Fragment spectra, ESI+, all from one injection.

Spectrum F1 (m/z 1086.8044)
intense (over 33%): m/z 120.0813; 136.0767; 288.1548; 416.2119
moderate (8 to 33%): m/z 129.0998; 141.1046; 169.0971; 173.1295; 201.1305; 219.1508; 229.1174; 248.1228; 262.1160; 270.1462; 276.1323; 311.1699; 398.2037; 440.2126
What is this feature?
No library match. Formula: undetermined. By mass alone: 120.0813 C8H10N+. Often a marker: 120.0813 (phenylalanine immonium); isomers are possible. Eluted at 5.8 min.

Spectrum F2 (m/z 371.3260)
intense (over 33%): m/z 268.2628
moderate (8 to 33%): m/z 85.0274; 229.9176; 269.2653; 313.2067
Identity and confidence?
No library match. Candidate ion formulas, none certain: C21H43N2O3+ 0.20. Eluted at 5.9 min.

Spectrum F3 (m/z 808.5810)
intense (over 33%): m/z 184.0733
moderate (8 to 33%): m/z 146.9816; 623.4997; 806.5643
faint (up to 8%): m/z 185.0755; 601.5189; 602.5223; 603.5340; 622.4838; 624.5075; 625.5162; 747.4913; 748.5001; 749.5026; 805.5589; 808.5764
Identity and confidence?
Tentatively the lipid PC 38:5 (C46H82NO8P, [M+H]+). Estimated probability 0.55. Eluted at 12.1 min.
Peak formulas, by exact mass: 184.0733 C5H15NO4P+ | 623.4997 C34H72O7P+ | 808.5764 C46H83NO8P+ precursor

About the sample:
Source: Homo sapiens
Mass spectrometer: maXis
Material: plasma
Data set: S aureus infection biomarkers
Keywords: GNPS, Metabolomics, plasma, human
